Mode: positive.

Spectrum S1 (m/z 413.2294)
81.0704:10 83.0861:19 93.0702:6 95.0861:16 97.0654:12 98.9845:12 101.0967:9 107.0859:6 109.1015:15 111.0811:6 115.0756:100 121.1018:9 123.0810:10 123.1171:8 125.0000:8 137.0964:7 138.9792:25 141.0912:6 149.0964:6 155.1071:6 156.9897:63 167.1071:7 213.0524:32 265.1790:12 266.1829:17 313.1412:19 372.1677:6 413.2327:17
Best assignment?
Low-mass fragments fit 123.1171 C9H15+, 111.0811 C7H11O+, 109.1015 C8H13+, 107.0859 C8H11+, 101.0967 C6H13O+, 97.0654 C6H9O+, 95.0861 C7H11+, 93.0702 C7H9+, 83.0861 C6H11+, 81.0704 C6H9+. Formula candidates: C18H38O8P+, score 0.18. Elutes at 619 s.

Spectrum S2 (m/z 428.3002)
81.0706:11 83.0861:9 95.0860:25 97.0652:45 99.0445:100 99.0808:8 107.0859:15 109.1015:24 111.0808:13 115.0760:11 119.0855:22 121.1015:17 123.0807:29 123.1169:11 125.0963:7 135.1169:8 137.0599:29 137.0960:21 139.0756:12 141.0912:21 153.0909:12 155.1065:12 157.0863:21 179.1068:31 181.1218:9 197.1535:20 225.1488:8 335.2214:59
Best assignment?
Formula candidates: C23H42NO6+, score 0.74. If C23H42NO6+: main product ions: 335.2214 C20H31O4+, 225.1488 C13H21O3+, 197.1535 C12H21O2+, 181.1218 C11H17O2+, 179.1068 C11H15O2+, 157.0863 C8H13O3+, 155.1065 C9H15O2+, 153.0909 C9H13O2+, 141.0912 C8H13O2+, 139.0756 C8H11O2+, 137.0599 C8H9O2+, 135.1169 C10H15+, 125.0963 C8H13O+, 123.1169 C9H15+, 119.0855 C9H11+, 115.0760 C6H11O2+, 111.0808 C7H11O+, 109.1015 C8H13+, 107.0859 C8H11+, 99.0808 C6H11O+, 99.0445 C5H7O2+, 97.0652 C6H9O+, 95.0860 C7H11+, 83.0861 C6H11+, 81.0706 C6H9+. Elutes at 620 s.

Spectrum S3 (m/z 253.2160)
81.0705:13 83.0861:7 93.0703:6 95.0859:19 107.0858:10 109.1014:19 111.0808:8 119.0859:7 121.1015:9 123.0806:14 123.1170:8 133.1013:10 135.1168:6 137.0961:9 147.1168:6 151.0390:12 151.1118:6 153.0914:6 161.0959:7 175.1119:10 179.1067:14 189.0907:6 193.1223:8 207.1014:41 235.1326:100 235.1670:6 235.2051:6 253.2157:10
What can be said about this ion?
Composition C16H29O2+; not identified further. Much of the strong signal is not assigned to this ion. Elutes at 614 s.

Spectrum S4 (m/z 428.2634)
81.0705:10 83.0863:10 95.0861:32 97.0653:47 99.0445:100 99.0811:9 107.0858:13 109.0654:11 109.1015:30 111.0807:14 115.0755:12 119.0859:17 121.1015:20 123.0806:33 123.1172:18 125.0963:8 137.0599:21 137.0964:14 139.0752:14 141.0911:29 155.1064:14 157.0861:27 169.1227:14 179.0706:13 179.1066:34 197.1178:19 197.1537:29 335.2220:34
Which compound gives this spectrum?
Tentative composition C22H38NO7+. Confidence 0.81. Elutes at 621 s.
Peak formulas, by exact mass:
81.0705: C6H9+
83.0863: C6H11+
95.0861: C7H11+
97.0653: C6H9O+
99.0445: C5H7O2+
99.0811: C6H11O+
107.0858: C8H11+
109.0654: C7H9O+
109.1015: C8H13+
111.0807: C7H11O+
115.0755: C6H11O2+
119.0859: C9H11+
123.1172: C9H15+
125.0963: C8H13O+
137.0599: C8H9O2+
139.0752: C8H11O2+
141.0911: C8H13O2+
155.1064: C9H15O2+
157.0861: C8H13O3+
169.1227: C10H17O2+
179.0706: C10H11O3+
179.1066: C11H15O2+
197.1178: C11H17O3+
197.1537: C12H21O2+
335.2220: C20H31O4+ (loss of C2H7NO3)

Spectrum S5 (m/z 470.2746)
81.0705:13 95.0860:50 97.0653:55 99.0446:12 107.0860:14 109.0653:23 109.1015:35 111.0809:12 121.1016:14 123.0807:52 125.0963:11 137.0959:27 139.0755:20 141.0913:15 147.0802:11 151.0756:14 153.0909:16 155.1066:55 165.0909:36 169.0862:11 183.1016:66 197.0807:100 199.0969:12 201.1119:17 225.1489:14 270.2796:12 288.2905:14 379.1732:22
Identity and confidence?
Ion C24H40NO8+, likely [M+NH4]+ of C24H36O8; structure open. Confidence 0.87. Elutes at 616 s.
Peak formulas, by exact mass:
81.0705: C6H9+
95.0860: C7H11+
97.0653: C6H9O+
99.0446: C5H7O2+
107.0860: C8H11+
109.0653: C7H9O+
109.1015: C8H13+
111.0809: C7H11O+
125.0963: C8H13O+
139.0755: C8H11O2+
141.0913: C8H13O2+
147.0802: C10H11O+
151.0756: C9H11O2+
153.0909: C9H13O2+
155.1066: C9H15O2+
165.0909: C10H13O2+
169.0862: C9H13O3+
183.1016: C10H15O3+
197.0807: C10H13O4+
199.0969: C10H15O4+
201.1119: C10H17O4+
225.1489: C13H21O3+
270.2796: C17H36NO+ (loss of C7H4O7)

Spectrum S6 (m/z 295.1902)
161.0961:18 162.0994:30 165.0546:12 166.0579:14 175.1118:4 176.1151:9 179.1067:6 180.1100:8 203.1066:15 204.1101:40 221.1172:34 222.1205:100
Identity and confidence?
Ion C17H27O4+, likely [M+H]+ of C17H26O4; structure open. Much of the strong signal is not assigned to this ion. Elutes at 625 s.

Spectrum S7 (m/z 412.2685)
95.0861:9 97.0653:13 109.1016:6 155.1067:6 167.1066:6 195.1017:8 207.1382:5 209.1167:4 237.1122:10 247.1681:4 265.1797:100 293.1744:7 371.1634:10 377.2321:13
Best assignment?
Ion C22H38NO6+, likely [M+NH4]+ of C22H34O6; structure open. Confidence 0.90. Elutes at 621 s.
Peak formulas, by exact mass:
95.0861: C7H11+
97.0653: C6H9O+
109.1016: C8H13+
155.1067: C9H15O2+
167.1066: C10H15O2+
195.1017: C11H15O3+
207.1382: C13H19O2+
209.1167: C12H17O3+
237.1122: C13H17O4+ (loss of C9H21NO2)
265.1797: C16H25O3+ (loss of C6H13NO3)
293.1744: C17H25O4+ (loss of C5H13NO2)
377.2321: C22H33O5+ (loss of H2O + NH3)

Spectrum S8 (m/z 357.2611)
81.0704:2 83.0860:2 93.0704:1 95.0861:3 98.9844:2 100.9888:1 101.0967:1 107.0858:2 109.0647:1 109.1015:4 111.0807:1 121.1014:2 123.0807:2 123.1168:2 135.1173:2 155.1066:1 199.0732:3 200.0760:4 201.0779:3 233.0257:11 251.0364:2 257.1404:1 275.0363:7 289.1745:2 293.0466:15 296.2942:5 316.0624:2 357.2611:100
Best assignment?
Composition C18H38NaO5+; not identified further. This ion alone may not settle the call. Elutes at 616 s.

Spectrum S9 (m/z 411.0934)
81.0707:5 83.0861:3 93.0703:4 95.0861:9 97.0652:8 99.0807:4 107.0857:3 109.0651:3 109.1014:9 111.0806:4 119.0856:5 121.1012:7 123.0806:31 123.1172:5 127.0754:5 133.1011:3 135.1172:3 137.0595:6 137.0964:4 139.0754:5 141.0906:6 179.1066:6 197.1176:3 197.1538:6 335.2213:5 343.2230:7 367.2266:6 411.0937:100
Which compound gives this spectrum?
Low-mass fragments fit 135.1172 C10H15+, 133.1011 C10H13+, 123.1172 C9H15+, 119.0856 C9H11+, 109.1014 C8H13+, 107.0857 C8H11+, 95.0861 C7H11+, 93.0703 C7H9+, 83.0861 C6H11+, 81.0707 C6H9+. Formula candidates: C18H19O11+, score 0.33. Elutes at 627 s.

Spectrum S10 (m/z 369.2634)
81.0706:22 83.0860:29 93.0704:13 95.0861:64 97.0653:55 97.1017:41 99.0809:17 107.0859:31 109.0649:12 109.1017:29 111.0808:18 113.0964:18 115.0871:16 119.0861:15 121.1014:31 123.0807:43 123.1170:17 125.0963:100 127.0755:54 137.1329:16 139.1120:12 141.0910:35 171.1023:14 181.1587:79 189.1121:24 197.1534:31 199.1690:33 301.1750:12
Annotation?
Ion C21H37O5+, likely [M+H]+ of C21H36O5; structure open. Confidence 0.84. Elutes at 624 s.
Peak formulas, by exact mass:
81.0706: C6H9+
83.0860: C6H11+
93.0704: C7H9+
95.0861: C7H11+
97.0653: C6H9O+
97.1017: C7H13+
99.0809: C6H11O+
107.0859: C8H11+
109.0649: C7H9O+
109.1017: C8H13+
111.0808: C7H11O+
113.0964: C7H13O+
119.0861: C9H11+
123.1170: C9H15+
125.0963: C8H13O+
127.0755: C7H11O2+
137.1329: C10H17+
139.1120: C9H15O+
141.0910: C8H13O2+
171.1023: C9H15O3+ (loss of C12H22O2)
181.1587: C12H21O+ (loss of C9H16O4)
189.1121: C9H17O4+ (loss of C12H20O)
197.1534: C12H21O2+ (loss of C9H16O3)
199.1690: C12H23O2+ (loss of C9H14O3)

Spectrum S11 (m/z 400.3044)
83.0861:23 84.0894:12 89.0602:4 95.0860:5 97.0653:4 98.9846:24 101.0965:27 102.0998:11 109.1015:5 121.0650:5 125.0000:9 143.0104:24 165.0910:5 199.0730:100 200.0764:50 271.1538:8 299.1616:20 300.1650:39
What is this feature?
Tentative composition C22H42NO5+. This scan alone may not settle the call. Much of the strong signal is not assigned to this ion. Elutes at 622 s.

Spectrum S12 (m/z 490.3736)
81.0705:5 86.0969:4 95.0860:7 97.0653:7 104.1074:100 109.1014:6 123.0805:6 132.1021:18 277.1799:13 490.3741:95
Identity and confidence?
[M+H]+ of C26H51NO7; probably LDGCC 16:0, CCCCCCCCCCCCCCCC(=O)OCC(O)COC(OCC[N+](C)(C)C)C(=O)[O-] or a near isomer. Confidence 0.76. Elutes at 622 s.
Candidates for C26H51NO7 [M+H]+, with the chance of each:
LDGCC 16:0, CCCCCCCCCCCCCCCC(=O)OCC(O)COC(OCC[N+](C)(C)C)C(=O)[O-] 0.76
not listed 0.24
Peak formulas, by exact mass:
81.0705: C6H9+
86.0969: C5H12N+
95.0860: C7H11+
97.0653: C6H9O+
104.1074: C5H14NO+
109.1014: C8H13+
132.1021: C6H14NO2+
490.3741: C26H52NO7+ precursor

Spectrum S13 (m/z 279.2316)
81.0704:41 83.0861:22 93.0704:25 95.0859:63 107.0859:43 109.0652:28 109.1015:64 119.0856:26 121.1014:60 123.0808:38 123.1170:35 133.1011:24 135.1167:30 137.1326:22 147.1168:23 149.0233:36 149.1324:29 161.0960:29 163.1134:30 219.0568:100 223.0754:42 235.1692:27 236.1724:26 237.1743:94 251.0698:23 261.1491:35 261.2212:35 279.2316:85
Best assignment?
Composition C18H31O2+; not identified further. Confidence 1.00. Elutes at 626 s.
Peak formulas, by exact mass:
81.0704: C6H9+ (loss of C12H22O2)
83.0861: C6H11+ (loss of C12H20O2)
93.0704: C7H9+ (loss of C11H22O2)
95.0859: C7H11+ (loss of C11H20O2)
107.0859: C8H11+ (loss of C10H20O2)
109.0652: C7H9O+ (loss of C11H22O)
109.1015: C8H13+ (loss of C10H18O2)
119.0856: C9H11+ (loss of C9H20O2)
123.1170: C9H15+ (loss of C9H16O2)
133.1011: C10H13+ (loss of C8H18O2)
135.1167: C10H15+ (loss of C8H16O2)
137.1326: C10H17+ (loss of C8H14O2)
147.1168: C11H15+ (loss of C7H16O2)
149.1324: C11H17+ (loss of C7H14O2)
235.1692: C15H23O2+ (loss of C3H8)
261.2212: C18H29O+ (loss of H2O)
279.2316: C18H31O2+ precursor

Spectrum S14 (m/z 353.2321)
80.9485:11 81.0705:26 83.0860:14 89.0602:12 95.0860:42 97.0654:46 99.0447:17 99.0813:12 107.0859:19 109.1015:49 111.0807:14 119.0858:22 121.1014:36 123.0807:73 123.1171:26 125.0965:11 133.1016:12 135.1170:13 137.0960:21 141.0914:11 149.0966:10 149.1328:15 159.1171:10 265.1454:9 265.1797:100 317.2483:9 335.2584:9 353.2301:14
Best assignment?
Ion C20H33O5+, likely [M+H]+ of C20H32O5; structure open. Confidence 0.72. Elutes at 613 s.
Peak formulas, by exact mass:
81.0705: C6H9+
83.0860: C6H11+
95.0860: C7H11+
97.0654: C6H9O+
99.0447: C5H7O2+
99.0813: C6H11O+
107.0859: C8H11+
109.1015: C8H13+
111.0807: C7H11O+
119.0858: C9H11+
123.1171: C9H15+
125.0965: C8H13O+
133.1016: C10H13+
135.1170: C10H15+
141.0914: C8H13O2+
149.0966: C10H13O+
149.1328: C11H17+
159.1171: C12H15+ (loss of C8H18O5)
265.1454: C15H21O4+ (loss of C5H12O)
265.1797: C16H25O3+ (loss of C4H8O2)
353.2301: C20H33O5+ precursor

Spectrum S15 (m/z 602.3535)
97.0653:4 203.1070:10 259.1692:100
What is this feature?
Formula candidates: C30H52NO11+, score 0.35. Elutes at 618 s.

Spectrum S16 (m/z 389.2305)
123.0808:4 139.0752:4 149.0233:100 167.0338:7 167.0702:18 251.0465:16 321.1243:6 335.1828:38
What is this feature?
Ion C21H34NaO5+, likely [M+Na]+ of C21H34O5; structure open. This scan alone may not settle the call. Confidence 0.71. Elutes at 620 s.
Peak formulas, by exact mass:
139.0752: C8H11O2+
149.0233: C8H5O3+
167.0338: C8H7O4+
167.0702: C9H11O3+
335.1828: C17H28NaO5+ (loss of C4H6)

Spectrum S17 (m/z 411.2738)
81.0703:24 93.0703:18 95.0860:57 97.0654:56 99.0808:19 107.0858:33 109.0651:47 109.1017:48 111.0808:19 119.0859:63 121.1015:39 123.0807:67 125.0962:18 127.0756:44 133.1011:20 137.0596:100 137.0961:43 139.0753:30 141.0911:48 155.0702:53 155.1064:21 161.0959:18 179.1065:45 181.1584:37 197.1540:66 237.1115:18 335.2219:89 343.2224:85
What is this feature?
Low-mass fragments fit 133.1011 C10H13+, 119.0859 C9H11+, 109.1017 C8H13+, 107.0858 C8H11+, 97.0654 C6H9O+, 95.0860 C7H11+, 93.0703 C7H9+, 81.0703 C6H9+. Elutes at 620 s.

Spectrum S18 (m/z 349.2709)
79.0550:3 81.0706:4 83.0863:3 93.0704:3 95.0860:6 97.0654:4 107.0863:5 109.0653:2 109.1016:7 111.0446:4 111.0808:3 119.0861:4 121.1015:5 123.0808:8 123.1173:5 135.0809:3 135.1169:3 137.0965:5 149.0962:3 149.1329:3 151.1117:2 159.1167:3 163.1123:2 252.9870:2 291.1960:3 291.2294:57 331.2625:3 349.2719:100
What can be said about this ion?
Ion C20H38NaO3+, likely [M+Na]+ of C20H38O3; structure open. This scan alone may not settle the call. Confidence 0.77. Elutes at 623 s.
Peak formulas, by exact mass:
79.0550: C6H7+
81.0706: C6H9+
83.0863: C6H11+
93.0704: C7H9+
95.0860: C7H11+
97.0654: C6H9O+
107.0863: C8H11+
109.0653: C7H9O+
109.1016: C8H13+
111.0446: C6H7O2+
111.0808: C7H11O+
119.0861: C9H11+
123.1173: C9H15+
135.0809: C9H11O+
135.1169: C10H15+
149.0962: C10H13O+
149.1329: C11H17+
151.1117: C10H15O+ (loss of C10H23NaO2)
159.1167: C12H15+ (loss of C8H23NaO3)
163.1123: C11H15O+ (loss of C9H23NaO2)
291.2294: C17H32NaO2+ (loss of C3H6O)
331.2625: C20H36NaO2+ (loss of H2O)
349.2719: C20H38NaO3+ precursor

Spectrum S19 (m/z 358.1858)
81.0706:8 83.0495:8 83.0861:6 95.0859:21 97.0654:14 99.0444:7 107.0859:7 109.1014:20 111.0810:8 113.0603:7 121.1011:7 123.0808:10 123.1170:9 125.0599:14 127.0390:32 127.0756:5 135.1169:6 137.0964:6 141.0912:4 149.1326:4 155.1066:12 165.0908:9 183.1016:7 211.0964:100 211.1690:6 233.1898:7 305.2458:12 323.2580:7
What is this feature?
Ion C17H28NO7+, likely [M+NH4]+ of C17H24O7; structure open. Confidence 0.84. Elutes at 614 s.
Peak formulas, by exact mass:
81.0706: C6H9+
83.0495: C5H7O+
83.0861: C6H11+
95.0859: C7H11+
97.0654: C6H9O+
99.0444: C5H7O2+
107.0859: C8H11+
109.1014: C8H13+
111.0810: C7H11O+
113.0603: C6H9O2+
123.1170: C9H15+
125.0599: C7H9O2+
127.0390: C6H7O3+
127.0756: C7H11O2+
135.1169: C10H15+
141.0912: C8H13O2+
149.1326: C11H17+
155.1066: C9H15O2+
165.0908: C10H13O2+ (loss of C7H15NO5)
183.1016: C10H15O3+ (loss of C7H13NO4)
211.0964: C11H15O4+ (loss of C6H13NO3)
211.1690: C13H23O2+ (loss of C4H5NO5)
233.1898: C16H25O+ (loss of CH3NO6)

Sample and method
Mass spectrometer: Q Exactive
Study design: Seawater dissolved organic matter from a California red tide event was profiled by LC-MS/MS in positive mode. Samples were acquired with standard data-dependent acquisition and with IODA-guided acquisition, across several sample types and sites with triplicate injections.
Run type: blank
Method: IODA acquisition, positive mode
Project: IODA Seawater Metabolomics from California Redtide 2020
Tags: DOM, Redtide, California, IODA, DDA, LC-MS/MS
